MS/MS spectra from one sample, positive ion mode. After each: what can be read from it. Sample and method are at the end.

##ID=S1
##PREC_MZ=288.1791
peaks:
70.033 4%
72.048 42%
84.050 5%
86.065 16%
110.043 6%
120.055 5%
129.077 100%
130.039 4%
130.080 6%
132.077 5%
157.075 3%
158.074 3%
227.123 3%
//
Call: Probably not a sample metabolite as such: magnesium adduct ion, MgC13H28O5+. Eluted at 118 s.

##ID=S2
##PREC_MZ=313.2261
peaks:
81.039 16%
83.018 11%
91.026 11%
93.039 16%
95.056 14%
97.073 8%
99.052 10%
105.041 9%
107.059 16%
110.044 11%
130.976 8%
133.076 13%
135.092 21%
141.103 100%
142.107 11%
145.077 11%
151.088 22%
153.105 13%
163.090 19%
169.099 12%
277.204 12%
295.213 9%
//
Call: Neutral losses: 2 H2O to 277.204. Fragments with one fitting formula: 133.076 C8H9N2+. Formula: undetermined. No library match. Eluted at 246 s.

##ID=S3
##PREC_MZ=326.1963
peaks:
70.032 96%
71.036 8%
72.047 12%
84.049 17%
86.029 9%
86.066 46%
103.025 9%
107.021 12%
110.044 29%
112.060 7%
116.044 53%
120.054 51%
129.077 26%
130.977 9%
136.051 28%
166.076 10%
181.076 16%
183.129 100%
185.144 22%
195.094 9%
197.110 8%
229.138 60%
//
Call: Formula: undetermined. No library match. Eluted at 108 s.

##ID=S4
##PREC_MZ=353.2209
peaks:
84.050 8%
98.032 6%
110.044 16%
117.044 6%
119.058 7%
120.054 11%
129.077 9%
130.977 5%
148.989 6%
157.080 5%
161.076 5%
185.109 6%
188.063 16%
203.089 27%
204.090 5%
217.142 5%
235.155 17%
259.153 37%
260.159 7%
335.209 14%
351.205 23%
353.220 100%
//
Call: Neutral losses: H2O to 335.209. Fragments with one fitting formula: 117.044 C7H5N2+. Formula: undetermined. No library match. Eluted at 244 s.

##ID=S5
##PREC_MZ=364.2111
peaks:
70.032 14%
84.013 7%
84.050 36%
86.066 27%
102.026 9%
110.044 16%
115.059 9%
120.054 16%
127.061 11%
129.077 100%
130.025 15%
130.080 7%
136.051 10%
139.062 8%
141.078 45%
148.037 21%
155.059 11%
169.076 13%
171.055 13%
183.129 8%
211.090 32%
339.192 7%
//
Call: Fragments with one fitting formula: 139.062 C5H7N4O+. Formula: undetermined. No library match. Eluted at 133 s.

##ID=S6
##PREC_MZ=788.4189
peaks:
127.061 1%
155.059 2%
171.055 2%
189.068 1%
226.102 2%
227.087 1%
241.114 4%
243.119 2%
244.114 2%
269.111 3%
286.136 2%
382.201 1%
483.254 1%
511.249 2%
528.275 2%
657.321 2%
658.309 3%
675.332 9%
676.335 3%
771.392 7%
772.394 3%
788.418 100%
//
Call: Neutral losses: NH3 to 771.392. Formula: undetermined. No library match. Eluted at 154 s.

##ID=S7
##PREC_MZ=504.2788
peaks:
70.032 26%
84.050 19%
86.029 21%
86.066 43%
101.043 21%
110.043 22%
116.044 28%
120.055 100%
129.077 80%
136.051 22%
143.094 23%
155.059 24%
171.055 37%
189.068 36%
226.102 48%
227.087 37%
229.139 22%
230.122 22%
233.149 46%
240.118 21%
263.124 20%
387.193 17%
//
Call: Formula: undetermined. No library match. Eluted at 164 s.

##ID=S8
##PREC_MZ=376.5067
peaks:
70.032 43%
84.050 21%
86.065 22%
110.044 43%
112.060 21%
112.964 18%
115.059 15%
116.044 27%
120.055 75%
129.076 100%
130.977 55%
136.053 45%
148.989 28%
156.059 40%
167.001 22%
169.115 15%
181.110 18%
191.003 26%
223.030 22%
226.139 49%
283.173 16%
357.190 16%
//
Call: Reads as inorganic or metal-containing ion. This scan alone may not settle the call. Eluted at 245 s.

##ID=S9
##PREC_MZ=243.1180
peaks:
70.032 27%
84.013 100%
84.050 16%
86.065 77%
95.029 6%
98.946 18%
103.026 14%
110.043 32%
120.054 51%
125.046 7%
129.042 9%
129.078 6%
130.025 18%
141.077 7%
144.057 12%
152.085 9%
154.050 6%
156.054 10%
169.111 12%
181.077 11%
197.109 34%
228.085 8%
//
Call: Formula: undetermined. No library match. Eluted at 131 s.

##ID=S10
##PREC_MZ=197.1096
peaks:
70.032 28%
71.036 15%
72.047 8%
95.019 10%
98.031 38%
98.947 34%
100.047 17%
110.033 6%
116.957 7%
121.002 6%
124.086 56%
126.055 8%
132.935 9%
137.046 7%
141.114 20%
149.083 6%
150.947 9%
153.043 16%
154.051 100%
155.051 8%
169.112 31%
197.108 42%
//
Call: Formula: undetermined. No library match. Eluted at 279 s.

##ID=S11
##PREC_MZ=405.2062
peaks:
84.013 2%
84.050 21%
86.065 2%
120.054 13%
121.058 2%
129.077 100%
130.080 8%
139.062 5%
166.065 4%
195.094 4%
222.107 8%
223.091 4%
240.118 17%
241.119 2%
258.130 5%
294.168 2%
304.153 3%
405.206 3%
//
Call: Probably not a sample metabolite as such: magnesium adduct ion, MgC14H34N2O8Na+. Eluted at 113 s.

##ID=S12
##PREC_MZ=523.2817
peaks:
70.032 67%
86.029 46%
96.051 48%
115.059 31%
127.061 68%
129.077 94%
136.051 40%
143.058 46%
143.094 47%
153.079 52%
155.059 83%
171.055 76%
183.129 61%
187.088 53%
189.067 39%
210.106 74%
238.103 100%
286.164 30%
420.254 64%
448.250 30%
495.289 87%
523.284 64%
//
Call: Neutral losses: C2H5NO2 to 448.250. Formula: undetermined. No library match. Eluted at 133 s.

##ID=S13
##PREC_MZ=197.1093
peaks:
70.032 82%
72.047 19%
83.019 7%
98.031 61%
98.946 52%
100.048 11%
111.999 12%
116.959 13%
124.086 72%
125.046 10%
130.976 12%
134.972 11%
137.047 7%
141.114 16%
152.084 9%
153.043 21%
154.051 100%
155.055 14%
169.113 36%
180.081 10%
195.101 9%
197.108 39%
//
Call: Neutral losses: NH3 to 180.081, CO to 169.113. Formula: undetermined. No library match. Eluted at 240 s.

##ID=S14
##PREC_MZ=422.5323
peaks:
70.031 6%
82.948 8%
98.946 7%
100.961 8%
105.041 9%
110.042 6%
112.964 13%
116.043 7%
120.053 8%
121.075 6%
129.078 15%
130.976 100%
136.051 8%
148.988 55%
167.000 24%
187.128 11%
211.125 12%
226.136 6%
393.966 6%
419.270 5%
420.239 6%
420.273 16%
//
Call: Reads as inorganic or metal-containing ion. Eluted at 263 s.

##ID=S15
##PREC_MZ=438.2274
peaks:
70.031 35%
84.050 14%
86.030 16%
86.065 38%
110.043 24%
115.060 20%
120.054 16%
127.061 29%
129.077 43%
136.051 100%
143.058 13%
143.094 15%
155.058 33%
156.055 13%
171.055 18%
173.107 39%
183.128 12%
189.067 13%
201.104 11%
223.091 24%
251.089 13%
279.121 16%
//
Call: Fragments with one fitting formula: 173.107 C11H13N2+. Formula: undetermined. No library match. Eluted at 131 s.

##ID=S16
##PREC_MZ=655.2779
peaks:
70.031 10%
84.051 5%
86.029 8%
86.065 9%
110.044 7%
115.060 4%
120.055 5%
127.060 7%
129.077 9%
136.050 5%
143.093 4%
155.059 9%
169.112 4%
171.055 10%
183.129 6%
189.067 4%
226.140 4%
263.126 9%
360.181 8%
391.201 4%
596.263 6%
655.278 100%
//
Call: Fragments with one fitting formula: 143.093 C5H11N4O+. Formula: undetermined. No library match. Eluted at 255 s.

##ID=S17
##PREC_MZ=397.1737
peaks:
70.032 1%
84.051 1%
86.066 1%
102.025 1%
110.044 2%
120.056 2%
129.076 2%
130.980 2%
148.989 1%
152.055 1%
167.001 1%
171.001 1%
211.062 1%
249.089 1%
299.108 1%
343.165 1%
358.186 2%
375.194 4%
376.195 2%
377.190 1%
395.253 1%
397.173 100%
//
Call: Best ion formula, uncertain: C20H26N2NaO5+. This scan alone may not settle the call. Eluted at 274 s.

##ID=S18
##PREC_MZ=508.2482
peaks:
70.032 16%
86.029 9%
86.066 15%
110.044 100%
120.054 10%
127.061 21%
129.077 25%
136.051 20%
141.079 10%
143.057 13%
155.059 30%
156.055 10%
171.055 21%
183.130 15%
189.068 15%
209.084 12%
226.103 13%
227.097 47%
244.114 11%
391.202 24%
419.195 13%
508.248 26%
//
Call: Fragments with one fitting formula: 156.055 C9H6N3+. Formula: undetermined. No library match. Eluted at 111 s.

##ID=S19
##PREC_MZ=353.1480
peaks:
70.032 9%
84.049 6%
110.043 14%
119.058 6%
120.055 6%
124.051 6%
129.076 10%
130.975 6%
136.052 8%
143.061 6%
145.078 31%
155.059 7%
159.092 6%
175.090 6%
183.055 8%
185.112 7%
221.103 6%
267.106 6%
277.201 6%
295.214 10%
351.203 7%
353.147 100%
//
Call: Best ion formula, uncertain: C18H22N2NaO4+. This scan alone may not settle the call. Eluted at 252 s.

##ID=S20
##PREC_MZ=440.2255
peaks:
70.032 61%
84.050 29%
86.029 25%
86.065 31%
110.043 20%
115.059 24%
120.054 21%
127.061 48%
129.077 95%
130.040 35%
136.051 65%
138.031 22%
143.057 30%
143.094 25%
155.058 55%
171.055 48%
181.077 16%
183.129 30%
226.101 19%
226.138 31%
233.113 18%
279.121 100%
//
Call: Fragments with one fitting formula: 130.040 C7H4N3+. Formula: undetermined. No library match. Eluted at 135 s.

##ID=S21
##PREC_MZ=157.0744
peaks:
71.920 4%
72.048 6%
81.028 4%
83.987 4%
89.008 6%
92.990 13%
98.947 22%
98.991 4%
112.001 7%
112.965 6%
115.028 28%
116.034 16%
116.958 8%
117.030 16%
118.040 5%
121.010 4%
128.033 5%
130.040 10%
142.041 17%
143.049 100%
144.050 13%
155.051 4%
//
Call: Neutral losses: C3H6 to 115.028. Fragments with one fitting formula: 116.034 C4H6NO3+. Formula: undetermined. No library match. Eluted at 126 s.

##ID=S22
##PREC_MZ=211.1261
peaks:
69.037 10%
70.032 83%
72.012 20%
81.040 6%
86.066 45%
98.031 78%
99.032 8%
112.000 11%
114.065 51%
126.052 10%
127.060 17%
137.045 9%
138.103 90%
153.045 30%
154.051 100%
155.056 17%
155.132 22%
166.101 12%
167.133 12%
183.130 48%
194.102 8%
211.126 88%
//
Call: Neutral losses: CO to 183.130. Formula: undetermined. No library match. Eluted at 280 s.

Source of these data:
Organism or sample type: Staphylococcus sp.
Mass spectrometer: impact HD
Run details: medium: TSB; material: culture extract of skin isolate; extract: SPE HLB, 100% MeOH elution; setting: human skin isolate
Data set: Human Skin Microbiome Isolates
